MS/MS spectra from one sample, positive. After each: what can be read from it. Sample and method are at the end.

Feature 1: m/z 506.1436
  506.140 [20] "precursor"
  488.132 [7] "C27H22NO8+ (H2O lost)"
  462.161 [5]
  449.118 [4]
  431.112 [17] "C25H19O7+ (C2H5NO2 lost)"
  356.111 [44] "C19H18NO6+"
  329.067 [7]
  232.096 [17] "C13H14NO3+"
  150.091 [100] "C9H12NO+"
  148.077 [12]
  107.049 [17] "C7H7O+"
Assignment: Best ion formula, uncertain: C27H24NO9+. Confidence 0.61. Retention time: 4.1 min.

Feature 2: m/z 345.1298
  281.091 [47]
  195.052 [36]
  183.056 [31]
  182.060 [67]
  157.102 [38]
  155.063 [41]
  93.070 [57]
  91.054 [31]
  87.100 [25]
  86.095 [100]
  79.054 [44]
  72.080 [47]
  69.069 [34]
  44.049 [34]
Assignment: By mass alone: 93.070 C7H9+, 91.054 C7H7+, 79.054 C6H7+, 72.080 C4H10N+, 44.049 C2H6N+. Possible markers: 91.054 (benzyl or tropylium). No formula scored well. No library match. Retention time: 4.0 min.

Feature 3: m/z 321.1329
  227.070 [31] "C14H11O3+ (C3H10O3 lost)"
  187.037 [24]
  175.040 [78]
  171.081 [25] "C12H11O+"
  163.040 [40] "C9H7O3+"
  150.032 [19] "C8H6O3+•"
  131.085 [19] "C10H11+"
  119.050 [19] "C8H7O+"
  105.070 [28] "C8H9+"
  93.070 [23] "C7H9+"
  91.053 [32] "C7H7+"
  79.054 [32] "C6H7+"
  67.053 [23] "C5H7+"
  43.018 [100] "C2H3O+"
Assignment: Best ion formula, uncertain: C17H21O6+. Confidence 0.63. Retention time: 4.0 min.

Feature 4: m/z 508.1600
  433.127 [58] "C25H21O7+ (C2H5NO2 lost)"
  405.133 [53] "C24H21O6+"
  387.122 [40] "C24H19O5+"
  359.127 [39] "C23H19O4+"
  331.132 [19] "C22H19O3+"
  311.091 [46] "C18H15O5+"
  283.095 [29] "C17H15O4+"
  258.051 [20] "C14H10O5+•"
  234.113 [29] "C13H16NO3+"
  229.049 [70] "C13H9O4+"
  150.091 [21] "C9H12NO+"
  147.044 [28] "C9H7O2+"
  128.070 [41] "C6H10NO2+"
  107.049 [100] "C7H7O+"
Assignment: Best ion formula, uncertain: C27H26NO9+. Confidence 0.54. Retention time: 4.0 min.

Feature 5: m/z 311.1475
  275.127 [100] "C16H19O4+ (2 H2O lost)"
  257.115 [5]
  212.061 [6]
  208.074 [6]
  205.170 [5]
  205.048 [12]
  199.084 [6]
  188.069 [9]
  180.023 [5]
  173.134 [6]
  165.019 [23] "C8H5O4+"
  81.070 [5] "C6H9+"
  70.066 [6]
  55.053 [6] "C4H7+"
Assignment: Best ion formula, uncertain: C16H23O6+. This scan alone may not settle the call. Confidence 0.71. Retention time: 4.1 min.

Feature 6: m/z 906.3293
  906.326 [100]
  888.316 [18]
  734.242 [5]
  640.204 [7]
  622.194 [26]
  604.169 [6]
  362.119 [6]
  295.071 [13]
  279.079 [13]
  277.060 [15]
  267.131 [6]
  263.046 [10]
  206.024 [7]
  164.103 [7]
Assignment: Precursor loses H2O to 888.316. No formula scored well. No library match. Retention time: 3.9 min.

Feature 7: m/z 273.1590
  203.081 [27] "C11H11N2O2+ (C5H10 lost)"
  202.073 [20] "C11H10N2O2+•"
  201.064 [17]
  188.058 [60] "C10H8N2O2+•"
  175.086 [15] "C10H11N2O+ (C6H10O lost)"
  173.071 [27] "C10H9N2O+"
  160.062 [100] "C9H8N2O+•"
  147.091 [10] "C9H11N2+"
  145.075 [16] "C9H9N2+"
  132.067 [13]
  131.060 [84] "C8H7N2+"
  86.097 [10] "C5H12N+"
  72.080 [11] "C4H10N+"
  55.055 [15] "C4H7+"
Assignment: Best ion formula, uncertain: C16H21N2O2+. Confidence 0.68. Retention time: 3.8 min.

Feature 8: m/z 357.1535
  205.050 [33]
  191.033 [25] "C10H7O4+"
  179.032 [19]
  166.024 [13]
  165.018 [100] "C8H5O4+"
  137.023 [97] "C7H5O3+"
  109.101 [29] "C8H13+"
  95.049 [13] "C6H7O+"
  91.054 [14] "C7H7+"
  81.070 [23] "C6H9+"
  69.069 [12]
  68.997 [21] "C3HO2+"
  67.054 [55] "C5H7+"
  55.054 [18] "C4H7+"
Assignment: Likely formula C17H24O8 ([M+H]+, ion C17H25O8+). Confidence 0.86. Retention time: 4.2 min.

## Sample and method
Organism: Penicillium atrosanguineum
MS platform: 6545 Q-TOF LC/MS
Preparation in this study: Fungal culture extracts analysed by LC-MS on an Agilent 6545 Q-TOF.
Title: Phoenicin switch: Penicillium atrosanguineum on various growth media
